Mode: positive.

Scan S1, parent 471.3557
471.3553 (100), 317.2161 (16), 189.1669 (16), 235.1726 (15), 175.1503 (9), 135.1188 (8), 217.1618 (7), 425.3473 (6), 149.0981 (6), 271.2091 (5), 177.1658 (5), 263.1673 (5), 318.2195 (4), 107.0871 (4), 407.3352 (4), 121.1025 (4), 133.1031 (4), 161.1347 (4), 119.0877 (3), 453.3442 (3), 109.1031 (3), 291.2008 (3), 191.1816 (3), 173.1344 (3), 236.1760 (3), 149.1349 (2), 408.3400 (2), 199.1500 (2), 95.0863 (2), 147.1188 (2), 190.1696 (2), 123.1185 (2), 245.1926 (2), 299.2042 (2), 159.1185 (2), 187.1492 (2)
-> Neutral losses: H2O to 453.3442, CH2O2 to 425.3473. Low-mass fragments fit 95.0863 C7H11+. It comes off at 592 s.

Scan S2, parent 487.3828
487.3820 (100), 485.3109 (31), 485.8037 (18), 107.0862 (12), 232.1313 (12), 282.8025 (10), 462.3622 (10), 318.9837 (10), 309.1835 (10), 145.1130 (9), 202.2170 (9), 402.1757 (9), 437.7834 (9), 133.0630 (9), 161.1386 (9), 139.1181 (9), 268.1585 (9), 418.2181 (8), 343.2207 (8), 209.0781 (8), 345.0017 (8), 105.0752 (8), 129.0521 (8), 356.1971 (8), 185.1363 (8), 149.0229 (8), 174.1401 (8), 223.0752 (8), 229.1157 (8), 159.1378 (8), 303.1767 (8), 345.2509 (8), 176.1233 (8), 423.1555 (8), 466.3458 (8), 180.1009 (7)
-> Low-mass fragments fit 161.1386 C6H17N4O+, 107.0862 C8H11+. It comes off at 595 s.

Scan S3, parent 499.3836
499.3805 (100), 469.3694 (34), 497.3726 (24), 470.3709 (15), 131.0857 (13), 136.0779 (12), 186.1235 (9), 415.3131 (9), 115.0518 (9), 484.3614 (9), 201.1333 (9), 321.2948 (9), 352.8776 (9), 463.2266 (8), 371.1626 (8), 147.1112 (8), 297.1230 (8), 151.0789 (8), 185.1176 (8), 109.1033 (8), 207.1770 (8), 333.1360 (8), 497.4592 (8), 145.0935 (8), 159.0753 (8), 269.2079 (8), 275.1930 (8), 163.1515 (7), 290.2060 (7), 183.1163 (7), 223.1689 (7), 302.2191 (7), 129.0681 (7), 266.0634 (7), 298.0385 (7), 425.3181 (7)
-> Neutral losses: CH2O to 469.3694. Low-mass fragments fit 147.1112 C6H15N2O2+, 131.0857 C10H11+. It comes off at 597 s.

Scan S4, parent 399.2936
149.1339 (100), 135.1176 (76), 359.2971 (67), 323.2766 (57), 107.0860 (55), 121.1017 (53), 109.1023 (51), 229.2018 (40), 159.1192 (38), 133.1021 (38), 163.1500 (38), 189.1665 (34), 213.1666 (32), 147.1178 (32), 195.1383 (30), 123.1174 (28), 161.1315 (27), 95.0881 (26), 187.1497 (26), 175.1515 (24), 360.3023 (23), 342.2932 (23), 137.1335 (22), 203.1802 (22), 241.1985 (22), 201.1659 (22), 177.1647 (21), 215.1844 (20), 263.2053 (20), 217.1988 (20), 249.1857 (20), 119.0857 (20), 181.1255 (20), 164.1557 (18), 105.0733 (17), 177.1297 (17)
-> Low-mass fragments fit 135.1176 C10H15+, 133.1021 C10H13+, 123.1174 C9H15+, 121.1017 C9H13+, 119.0857 C9H11+, 107.0860 C8H11+. It comes off at 605 s.

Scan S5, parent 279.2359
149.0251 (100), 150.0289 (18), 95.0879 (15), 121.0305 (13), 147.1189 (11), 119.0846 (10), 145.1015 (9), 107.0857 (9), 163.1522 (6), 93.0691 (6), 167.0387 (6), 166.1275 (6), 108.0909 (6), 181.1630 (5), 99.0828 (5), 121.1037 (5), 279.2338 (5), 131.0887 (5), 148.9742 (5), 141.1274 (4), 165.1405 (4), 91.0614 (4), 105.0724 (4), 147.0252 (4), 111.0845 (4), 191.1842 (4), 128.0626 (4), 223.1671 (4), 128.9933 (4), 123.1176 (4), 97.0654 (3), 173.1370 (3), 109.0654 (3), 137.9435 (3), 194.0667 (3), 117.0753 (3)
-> No annotation. It comes off at 611 s.

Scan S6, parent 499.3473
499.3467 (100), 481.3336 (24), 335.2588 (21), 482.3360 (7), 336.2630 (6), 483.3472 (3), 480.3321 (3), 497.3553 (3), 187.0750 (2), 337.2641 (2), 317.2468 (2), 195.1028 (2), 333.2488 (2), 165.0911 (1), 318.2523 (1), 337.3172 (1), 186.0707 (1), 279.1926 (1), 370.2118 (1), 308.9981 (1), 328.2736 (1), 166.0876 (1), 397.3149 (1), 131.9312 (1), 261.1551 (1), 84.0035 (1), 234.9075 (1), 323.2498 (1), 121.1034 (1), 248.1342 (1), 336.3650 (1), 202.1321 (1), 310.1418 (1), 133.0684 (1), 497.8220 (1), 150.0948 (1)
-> Neutral losses: H2O to 481.3336. Formula candidates: C25H47N4O6+ (77% of fragment height). It comes off at 621 s.

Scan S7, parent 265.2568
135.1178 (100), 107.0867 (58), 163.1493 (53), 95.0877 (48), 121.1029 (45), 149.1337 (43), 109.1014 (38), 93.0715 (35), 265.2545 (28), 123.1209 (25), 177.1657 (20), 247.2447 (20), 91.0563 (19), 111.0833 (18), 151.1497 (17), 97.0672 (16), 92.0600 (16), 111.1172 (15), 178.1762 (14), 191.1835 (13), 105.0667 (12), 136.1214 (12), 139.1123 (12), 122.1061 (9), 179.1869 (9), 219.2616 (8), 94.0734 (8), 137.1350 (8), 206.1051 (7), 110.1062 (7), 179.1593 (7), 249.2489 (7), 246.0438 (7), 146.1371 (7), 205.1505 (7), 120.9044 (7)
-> Neutral losses: H2O to 247.2447. It comes off at 622 s.

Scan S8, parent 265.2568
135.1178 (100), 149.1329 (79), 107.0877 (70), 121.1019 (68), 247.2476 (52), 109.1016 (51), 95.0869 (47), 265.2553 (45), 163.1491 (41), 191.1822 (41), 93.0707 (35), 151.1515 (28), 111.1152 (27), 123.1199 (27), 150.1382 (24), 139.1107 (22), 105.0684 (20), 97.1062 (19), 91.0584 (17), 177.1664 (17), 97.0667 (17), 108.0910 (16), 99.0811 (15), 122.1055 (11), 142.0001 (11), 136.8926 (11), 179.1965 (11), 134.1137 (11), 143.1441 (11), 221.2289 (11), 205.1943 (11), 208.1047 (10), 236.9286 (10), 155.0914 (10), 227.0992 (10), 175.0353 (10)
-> No confident match or formula. It comes off at 623 s.

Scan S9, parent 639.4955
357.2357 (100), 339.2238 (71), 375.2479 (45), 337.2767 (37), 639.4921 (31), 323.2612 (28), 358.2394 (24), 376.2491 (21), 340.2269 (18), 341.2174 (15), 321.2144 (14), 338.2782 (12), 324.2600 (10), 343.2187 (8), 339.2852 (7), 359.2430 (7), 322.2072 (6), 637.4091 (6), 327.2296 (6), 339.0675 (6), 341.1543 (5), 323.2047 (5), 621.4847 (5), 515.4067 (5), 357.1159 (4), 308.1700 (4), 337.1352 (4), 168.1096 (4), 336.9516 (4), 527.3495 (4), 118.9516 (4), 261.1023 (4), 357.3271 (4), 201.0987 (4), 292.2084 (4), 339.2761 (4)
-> Best ion formula, uncertain: C36H67N2O7+. This spectrum alone may not be enough to confirm it. It comes off at 625 s.
Annotated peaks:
  308.1700 C13H26NO7+
  321.2144 C18H29N2O3+
  323.2047 C15H31O7+
  343.2187 C24H27N2+
  357.2357 C18H33N2O5+
  375.2479 C18H35N2O6+
  621.4847 C36H65N2O6+ loss of H2O
  639.4921 C36H67N2O7+ precursor
Structure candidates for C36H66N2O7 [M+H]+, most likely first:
  0.14 CC(C)CCCCCCCC=CCCC(=O)OC(CCCCCCCCCCC(C)C)CC(=O)NCC(=O)NC(CO)C(=O)O
  0.05 CCCCCC=CCCCCCCCC(=O)OC(CCCCCCCC)CCCCCCC(=O)NCC(=O)NC(CO)C(=O)O
  0.81 other

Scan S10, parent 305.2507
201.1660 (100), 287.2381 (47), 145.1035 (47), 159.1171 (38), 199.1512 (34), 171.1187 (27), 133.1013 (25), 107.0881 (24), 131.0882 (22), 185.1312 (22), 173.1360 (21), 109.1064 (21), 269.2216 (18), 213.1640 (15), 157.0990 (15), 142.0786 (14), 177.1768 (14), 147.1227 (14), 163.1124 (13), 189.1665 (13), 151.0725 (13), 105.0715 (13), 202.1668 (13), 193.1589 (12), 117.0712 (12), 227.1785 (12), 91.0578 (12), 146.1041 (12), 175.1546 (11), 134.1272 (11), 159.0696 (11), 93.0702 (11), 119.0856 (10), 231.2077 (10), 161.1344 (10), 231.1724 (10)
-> Neutral losses: H2O to 287.2381. Low-mass fragments fit 163.1124 C11H15O+, 134.1272 C5H16N3O+, 93.0702 C7H9+. It comes off at 630 s.

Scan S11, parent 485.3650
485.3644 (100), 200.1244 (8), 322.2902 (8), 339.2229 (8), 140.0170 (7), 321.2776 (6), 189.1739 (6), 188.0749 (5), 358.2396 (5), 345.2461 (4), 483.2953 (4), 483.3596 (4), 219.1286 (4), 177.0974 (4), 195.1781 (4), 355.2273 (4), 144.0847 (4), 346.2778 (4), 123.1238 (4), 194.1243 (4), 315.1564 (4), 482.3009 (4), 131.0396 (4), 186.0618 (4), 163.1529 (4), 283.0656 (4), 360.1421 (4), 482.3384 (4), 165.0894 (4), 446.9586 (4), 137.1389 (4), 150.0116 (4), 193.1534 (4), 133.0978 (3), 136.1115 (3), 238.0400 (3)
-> Best ion formula, uncertain: C31H49O4+. This scan alone may not settle the call. It comes off at 630 s.

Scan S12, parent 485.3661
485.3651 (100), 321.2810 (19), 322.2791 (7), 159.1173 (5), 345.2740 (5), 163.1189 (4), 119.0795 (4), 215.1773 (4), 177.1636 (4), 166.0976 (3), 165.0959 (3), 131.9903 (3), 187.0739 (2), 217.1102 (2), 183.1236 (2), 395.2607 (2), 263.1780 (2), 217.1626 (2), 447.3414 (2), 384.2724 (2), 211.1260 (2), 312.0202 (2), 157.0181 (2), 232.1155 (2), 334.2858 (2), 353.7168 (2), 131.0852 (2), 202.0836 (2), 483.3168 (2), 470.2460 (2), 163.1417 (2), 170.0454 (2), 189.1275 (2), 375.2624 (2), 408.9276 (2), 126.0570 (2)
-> Best ion formula, uncertain: C31H49O4+. This scan alone may not settle the call. It comes off at 635 s.

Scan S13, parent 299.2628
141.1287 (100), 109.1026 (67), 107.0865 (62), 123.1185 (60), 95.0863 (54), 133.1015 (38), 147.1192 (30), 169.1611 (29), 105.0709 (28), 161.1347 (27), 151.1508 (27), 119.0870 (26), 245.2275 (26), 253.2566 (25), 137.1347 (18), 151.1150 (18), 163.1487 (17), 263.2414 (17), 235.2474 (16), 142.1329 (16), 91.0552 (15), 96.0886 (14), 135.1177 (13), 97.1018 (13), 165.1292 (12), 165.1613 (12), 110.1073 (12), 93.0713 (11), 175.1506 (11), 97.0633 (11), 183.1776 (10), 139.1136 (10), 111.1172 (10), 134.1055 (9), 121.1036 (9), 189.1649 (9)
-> Neutral losses: 2 H2O to 263.2414, CH2O2 to 253.2566, CH2O2 + H2O to 235.2474. Low-mass fragments fit 97.1018 C7H13+, 95.0863 C7H11+, 91.0552 C7H7+. It comes off at 644 s.

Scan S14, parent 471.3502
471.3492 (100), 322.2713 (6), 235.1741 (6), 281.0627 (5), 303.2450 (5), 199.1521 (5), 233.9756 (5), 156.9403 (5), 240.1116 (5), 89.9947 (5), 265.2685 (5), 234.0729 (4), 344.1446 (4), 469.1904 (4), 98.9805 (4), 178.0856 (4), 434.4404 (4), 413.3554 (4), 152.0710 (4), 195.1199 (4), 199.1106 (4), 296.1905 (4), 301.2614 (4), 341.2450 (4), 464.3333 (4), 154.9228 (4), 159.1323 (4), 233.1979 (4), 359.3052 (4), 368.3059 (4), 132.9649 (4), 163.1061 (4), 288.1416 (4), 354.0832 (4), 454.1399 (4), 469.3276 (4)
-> Best ion formula, uncertain: C30H47O4+. This scan alone may not settle the call. It comes off at 655 s.

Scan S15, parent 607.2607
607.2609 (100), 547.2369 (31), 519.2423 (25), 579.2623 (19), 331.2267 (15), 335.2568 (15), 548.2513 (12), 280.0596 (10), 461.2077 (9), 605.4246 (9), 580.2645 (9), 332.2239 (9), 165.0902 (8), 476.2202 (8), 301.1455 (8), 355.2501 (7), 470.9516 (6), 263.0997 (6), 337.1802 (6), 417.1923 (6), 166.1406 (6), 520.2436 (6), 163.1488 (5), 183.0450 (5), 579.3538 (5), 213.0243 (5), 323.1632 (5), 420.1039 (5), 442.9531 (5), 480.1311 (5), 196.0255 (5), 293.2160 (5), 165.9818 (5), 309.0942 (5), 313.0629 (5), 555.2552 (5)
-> Neutral losses: CO to 579.2623, C2H4O2 to 547.2369. Low-mass fragments fit 163.1488 C12H19+. It comes off at 679 s.

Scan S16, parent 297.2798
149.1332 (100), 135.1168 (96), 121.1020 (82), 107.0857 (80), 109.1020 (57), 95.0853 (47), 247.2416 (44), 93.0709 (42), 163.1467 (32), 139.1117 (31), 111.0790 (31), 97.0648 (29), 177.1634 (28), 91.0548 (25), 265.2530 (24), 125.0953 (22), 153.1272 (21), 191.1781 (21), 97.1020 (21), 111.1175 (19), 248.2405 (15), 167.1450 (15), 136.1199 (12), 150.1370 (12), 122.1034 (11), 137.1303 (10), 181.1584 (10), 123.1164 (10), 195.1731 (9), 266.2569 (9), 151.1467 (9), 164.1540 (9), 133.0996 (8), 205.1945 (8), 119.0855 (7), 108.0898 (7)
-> Tentatively the lipid FA 18:1 methyl ester (C19H36O2, [M+H]+). It comes off at 721 s.
Annotated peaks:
  91.0548 C7H7+
  93.0709 C7H9+
  95.0853 C7H11+
  97.0648 C6H9O+
  97.1020 C7H13+
  107.0857 C8H11+ loss of C11H26O2
  109.1020 C8H13+ loss of C11H24O2
  111.0790 C7H11O+ loss of C12H26O
  111.1175 C8H15+ loss of C11H22O2
  119.0855 C9H11+ loss of C10H26O2
  121.1020 C9H13+ loss of C10H24O2
  123.1164 C9H15+ loss of C10H22O2
  125.0953 C8H13O+ loss of C11H24O
  133.0996 C10H13+ loss of C9H24O2
  135.1168 C10H15+ loss of C9H22O2
  139.1117 C9H15O+ loss of C10H22O
  149.1332 C11H17+ loss of C8H20O2
  151.1467 C11H19+ loss of C8H18O2
  153.1272 C10H17O+ loss of C9H20O
  163.1467 C12H19+ loss of C7H18O2
  181.1584 C12H21O+ loss of C7H16O
  195.1731 C13H23O+ loss of C6H14O
  247.2416 C18H31+ loss of CH6O2
  265.2530 C18H33O+ loss of CH4O

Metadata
The study covers: Homo sapiens, Rattus norvegicus
Mass spectrometer: maXis
Preparation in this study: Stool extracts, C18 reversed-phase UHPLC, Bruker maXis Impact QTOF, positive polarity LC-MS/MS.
Sample metadata: material: stool; method: C18 RP-UHPLC, positive mode, Bruker maXis Impact
Data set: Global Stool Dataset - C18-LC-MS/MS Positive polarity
